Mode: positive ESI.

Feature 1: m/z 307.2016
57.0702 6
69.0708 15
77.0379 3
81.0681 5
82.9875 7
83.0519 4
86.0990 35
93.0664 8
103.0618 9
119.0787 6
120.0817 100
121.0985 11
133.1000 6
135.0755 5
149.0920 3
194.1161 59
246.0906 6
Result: By mass alone: 120.0817 C8H10N+, 69.0708 C5H9+, 57.0702 C4H9+. Often a marker: 120.0817 (phenylalanine immonium); isomers are possible. No formula scored well. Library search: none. RT 16.1 min.

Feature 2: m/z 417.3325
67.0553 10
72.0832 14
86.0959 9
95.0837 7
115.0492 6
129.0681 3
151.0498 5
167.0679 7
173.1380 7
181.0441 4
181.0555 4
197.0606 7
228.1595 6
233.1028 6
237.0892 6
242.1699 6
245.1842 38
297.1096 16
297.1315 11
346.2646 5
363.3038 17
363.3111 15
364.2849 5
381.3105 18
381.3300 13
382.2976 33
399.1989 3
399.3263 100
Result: Best ion formula, uncertain: C22H45N2O5+. RT 16.2 min.

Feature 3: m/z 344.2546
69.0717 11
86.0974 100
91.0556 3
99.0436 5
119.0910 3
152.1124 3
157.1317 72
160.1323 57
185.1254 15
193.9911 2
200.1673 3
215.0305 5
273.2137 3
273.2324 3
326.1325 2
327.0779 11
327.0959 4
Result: Composition C20H35NNaO2+; not identified further. This ion alone may not settle the call. RT 16.1 min.

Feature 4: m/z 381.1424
143.0678 26 C5H12NaO3+
152.0636 13 C12H8+•
165.1006 100 C7H14N2NaO+
168.0791 21 C10H11NNa+
206.9881 8
222.0788 24 C14H10N2O+•
231.0957 16 C7H16N2NaO5+
250.1116 26 C16H14N2O+•
259.0583 91 C12H12NaO5+
337.1652 20
363.1611 62
Result: Ion C19H22N2NaO5+, likely [M+Na]+ of C19H22N2O5; structure open. Likely class: Cinnamic acids and derivatives. This ion alone may not settle the call. RT 16.1 min.

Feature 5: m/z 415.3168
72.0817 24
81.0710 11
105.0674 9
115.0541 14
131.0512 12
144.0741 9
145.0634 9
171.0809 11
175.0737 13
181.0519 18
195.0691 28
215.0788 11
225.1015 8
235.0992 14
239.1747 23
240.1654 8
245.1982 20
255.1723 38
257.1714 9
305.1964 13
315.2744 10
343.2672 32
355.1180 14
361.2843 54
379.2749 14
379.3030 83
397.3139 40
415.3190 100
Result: Best ion formula, uncertain: C22H43N2O5+. This ion alone may not settle the call. RT 16.2 min.

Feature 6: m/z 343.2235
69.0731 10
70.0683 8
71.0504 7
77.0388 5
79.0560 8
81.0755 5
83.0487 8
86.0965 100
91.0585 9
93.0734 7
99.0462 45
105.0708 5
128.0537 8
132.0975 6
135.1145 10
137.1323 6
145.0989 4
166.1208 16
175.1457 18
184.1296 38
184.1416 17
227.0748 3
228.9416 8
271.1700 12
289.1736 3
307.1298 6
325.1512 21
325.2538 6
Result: Best ion formula, uncertain: C17H31N2O5+. A better scan would help confirm this. RT 16.2 min.

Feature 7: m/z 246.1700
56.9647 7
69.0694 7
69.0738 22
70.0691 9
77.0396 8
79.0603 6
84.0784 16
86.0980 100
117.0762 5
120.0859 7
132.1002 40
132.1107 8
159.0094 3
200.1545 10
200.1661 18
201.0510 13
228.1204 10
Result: Composition C12H24NO4+; not identified further. A better scan would help confirm this. Some main peaks are unassigned, so the spectrum may be mixed. RT 16.2 min.

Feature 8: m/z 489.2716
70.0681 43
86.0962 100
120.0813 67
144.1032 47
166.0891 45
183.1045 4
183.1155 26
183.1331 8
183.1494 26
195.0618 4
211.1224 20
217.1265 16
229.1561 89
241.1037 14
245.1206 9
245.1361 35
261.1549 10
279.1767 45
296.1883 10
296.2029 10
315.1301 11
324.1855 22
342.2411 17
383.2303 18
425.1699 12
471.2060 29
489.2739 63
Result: By mass alone: 144.1032 C7H14NO2+, 120.0813 C8H10N+, 86.0962 C5H12N+. Often a marker: 120.0813 (phenylalanine immonium), 86.0962 (leucine or isoleucine immonium); isomers are possible. No formula scored well. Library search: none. RT 16.1 min.

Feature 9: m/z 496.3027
67.0532 3
70.0670 2
86.0976 17 C5H12N+
104.1081 10 C5H14NO+
158.1164 8
166.0595 8
181.0965 7
184.0733 100 C5H15NO4P+
199.1295 2
226.1062 8
226.1200 25 C8H21NO4P+
256.0918 5
266.1514 18 C11H25NO4P+
316.2235 12
339.2085 9
382.1622 3
478.2981 26
478.3197 7
Result: Ion C23H47NO8P+, likely [M+H]+ of C23H46NO8P; structure open. Likely class: Glycerophospholipids. RT 16.1 min.

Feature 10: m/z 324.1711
77.0401 2
82.9902 1
130.0625 2 C4H8N3O2+
155.0672 7
168.0819 1
180.0898 2
181.0764 5 C12H9N2+
182.0891 2
195.0900 23
207.0927 8 C14H11N2+
207.1186 7 C16H15+
208.0874 8 C13H10N3+
209.9171 1
222.0774 2
222.1041 48 C14H12N3+
223.0838 2
223.1113 56
224.1187 16 C14H14N3+
225.0791 3
234.0983 2
263.1109 3
278.1443 5
278.1737 3
278.1902 3
306.2090 7
306.2561 5
306.2709 3
324.1721 100 precursor
Result: Ion C19H22N3O2+, likely [M+H]+ of C19H21N3O2; structure open. RT 16.1 min.

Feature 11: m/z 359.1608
72.0824 4
86.0966 2
89.0380 10 C7H5+
117.0327 23 C8H5O+
122.0817 3
123.0942 4
134.0350 5
145.0273 70
147.0901 15
149.0590 13 C9H9O2+
160.1314 2
165.1011 24
171.1470 4
172.1536 6
177.0546 100 C10H9O3+
183.1077 2
183.1195 4
Result: Ion C19H23N2O5+, likely [M+H]+ of C19H22N2O5; structure open. Likely class: Cinnamic acids and derivatives. RT 16.1 min.

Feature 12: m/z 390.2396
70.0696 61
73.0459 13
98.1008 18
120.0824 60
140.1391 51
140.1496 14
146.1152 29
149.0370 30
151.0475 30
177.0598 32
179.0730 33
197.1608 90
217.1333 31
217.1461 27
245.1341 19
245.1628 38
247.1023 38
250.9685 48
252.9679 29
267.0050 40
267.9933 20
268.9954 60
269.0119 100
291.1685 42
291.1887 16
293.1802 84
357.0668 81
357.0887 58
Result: No formula scored well. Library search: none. RT 16.2 min.

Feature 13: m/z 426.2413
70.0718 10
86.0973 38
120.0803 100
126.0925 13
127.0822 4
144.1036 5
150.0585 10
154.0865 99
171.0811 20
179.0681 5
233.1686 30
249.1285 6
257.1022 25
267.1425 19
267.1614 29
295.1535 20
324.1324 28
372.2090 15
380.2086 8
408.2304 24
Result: Precursor loses H2O to 408.2304, 3 H2O to 372.2090. By mass alone: 126.0925 C7H12NO+, 86.0973 C5H12N+. Often a marker: 86.0973 (leucine or isoleucine immonium); isomers are possible. Tentative formulas, best first: C21H36N3O4S+, score 0.28. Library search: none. RT 16.1 min.

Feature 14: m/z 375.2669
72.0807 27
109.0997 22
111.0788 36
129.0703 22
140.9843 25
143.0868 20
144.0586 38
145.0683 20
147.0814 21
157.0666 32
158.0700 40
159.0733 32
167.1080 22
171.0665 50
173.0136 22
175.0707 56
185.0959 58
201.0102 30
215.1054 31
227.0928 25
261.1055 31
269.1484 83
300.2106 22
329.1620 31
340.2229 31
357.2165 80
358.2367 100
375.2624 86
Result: By mass alone: 143.0868 C11H11+, 129.0703 C10H9+, 72.0807 C4H10N+. No formula scored well. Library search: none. RT 16.1 min.

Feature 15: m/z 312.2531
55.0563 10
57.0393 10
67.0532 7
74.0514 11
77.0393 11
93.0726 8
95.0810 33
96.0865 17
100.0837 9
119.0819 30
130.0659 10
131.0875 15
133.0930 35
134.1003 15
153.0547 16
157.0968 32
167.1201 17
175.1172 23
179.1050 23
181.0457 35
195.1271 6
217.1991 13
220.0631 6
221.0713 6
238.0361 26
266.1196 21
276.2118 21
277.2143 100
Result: Best ion formula, uncertain: C18H34NO3+. Some main peaks are unassigned, so the spectrum may be mixed. RT 16.0 min.

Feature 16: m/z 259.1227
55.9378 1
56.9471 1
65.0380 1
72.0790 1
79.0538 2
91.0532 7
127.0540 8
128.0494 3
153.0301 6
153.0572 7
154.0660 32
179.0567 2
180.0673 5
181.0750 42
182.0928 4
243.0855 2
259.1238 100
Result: Composition C18H15N2+; not identified further. A better scan would help confirm this. RT 16.1 min.

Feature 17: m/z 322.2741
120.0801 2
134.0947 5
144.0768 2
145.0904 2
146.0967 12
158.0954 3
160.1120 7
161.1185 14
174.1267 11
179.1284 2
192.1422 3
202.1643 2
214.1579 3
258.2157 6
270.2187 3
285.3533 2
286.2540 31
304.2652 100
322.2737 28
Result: Precursor loses H2O to 304.2652, 2 H2O to 286.2540. Tentative formulas, best first: C20H36NO2+, score 0.95. The first would be C20H35NO2 as [M+H]+. Under C20H36NO2+: peaks explained: 304.2652 C20H34NO+, 286.2540 C20H32N+, 160.1120 C11H14N+, 146.0967 C10H12N+. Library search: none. RT 16.2 min.

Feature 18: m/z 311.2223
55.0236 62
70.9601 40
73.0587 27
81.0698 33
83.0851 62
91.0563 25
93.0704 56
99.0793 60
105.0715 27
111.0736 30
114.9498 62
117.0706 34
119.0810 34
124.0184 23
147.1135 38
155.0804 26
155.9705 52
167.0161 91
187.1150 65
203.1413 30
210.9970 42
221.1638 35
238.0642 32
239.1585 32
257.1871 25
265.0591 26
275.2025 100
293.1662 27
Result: Best ion formula, uncertain: C18H31O4+. Some main peaks are unassigned, so the spectrum may be mixed. RT 16.1 min.

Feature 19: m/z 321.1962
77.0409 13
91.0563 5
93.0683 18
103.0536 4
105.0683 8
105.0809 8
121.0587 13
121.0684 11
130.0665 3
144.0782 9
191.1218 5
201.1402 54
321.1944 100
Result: Best ion formula, uncertain: C21H25N2O+. RT 16.1 min.

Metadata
Source given for the study: vinegar
Acquired on: Agilent 5977B,  TripleTOF5600
Material: commercial vinegar
Project: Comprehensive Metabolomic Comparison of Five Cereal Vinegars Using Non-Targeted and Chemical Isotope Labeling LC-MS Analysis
